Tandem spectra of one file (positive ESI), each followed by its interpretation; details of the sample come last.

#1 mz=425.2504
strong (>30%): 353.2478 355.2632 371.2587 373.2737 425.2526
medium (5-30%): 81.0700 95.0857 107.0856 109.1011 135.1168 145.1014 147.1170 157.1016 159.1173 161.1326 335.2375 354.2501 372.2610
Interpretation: Composition C21H38NaO7+; not identified further. Another ion of the same compound would help confirm this. Some main peaks are unassigned, so the spectrum may be mixed. Observed at 4.5 min.

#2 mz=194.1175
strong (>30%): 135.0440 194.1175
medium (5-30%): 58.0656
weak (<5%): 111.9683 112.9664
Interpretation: [M]+ of C11H16NO2; best candidate, uncertain: (4-carboxyphenyl)methyl-trimethylazanium, C[N+](C)(C)Cc1ccc(C(=O)O)cc1. Observed at 4.6 min.
Possible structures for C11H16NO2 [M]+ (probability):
(4-carboxyphenyl)methyl-trimethylazanium, C[N+](C)(C)Cc1ccc(C(=O)O)cc1, p=0.57
(3-carboxyphenyl)methyl-trimethylazanium, C[N+](C)(C)Cc1cccc(C(=O)O)c1, p=0.06
none of these, p=0.37
Annotated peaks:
194.1175 = precursor
135.0440 = C8H7O2+ loss of C3H9N
58.0656 = C3H8N+ loss of C8H8O2

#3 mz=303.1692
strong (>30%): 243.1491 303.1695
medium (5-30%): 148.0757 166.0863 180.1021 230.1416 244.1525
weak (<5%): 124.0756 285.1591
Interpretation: [M+H]+ of C17H22N2O3; a weak lead is CCC1=C(C)C(=O)NC1=Cc1[nH]c(C)c(CCC(=O)O)c1C or something close to it. Class: Tetrapyrroles and derivatives. Observed at 4.6 min.
Possible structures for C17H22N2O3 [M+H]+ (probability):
CCC1=C(C)C(=O)NC1=Cc1[nH]c(C)c(CCC(=O)O)c1C, p=0.29
CCC1=C(CC)C(=Cc2[nH]cc(CCC(=O)O)c2C)NC1=O, p=0.05
CCC1=C(C)C(=O)NC1=Cc1cc(C)c(CCCC(=O)O)[nH]1, p=0.04
none of these, p=0.62
Annotated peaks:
303.1695 = precursor
285.1591 = C17H21N2O2+ loss of H2O
243.1491 = C15H19N2O+ loss of C2H4O2
180.1021 = C10H14NO2+ loss of C7H9NO
166.0863 = C9H12NO2+ loss of C8H11NO
148.0757 = C9H10NO+ loss of C8H13NO2
124.0756 = C7H10NO+ loss of C10H13NO2

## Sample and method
Organism: Mus musculus
Acquired on: Q Exactive
Preparation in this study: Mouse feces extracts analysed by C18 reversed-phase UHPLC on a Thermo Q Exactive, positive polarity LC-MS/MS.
Sample metadata: medium: high-fat diet; genotype: Fpr1 knockout; material: feces
Study: SEED - Fpr1
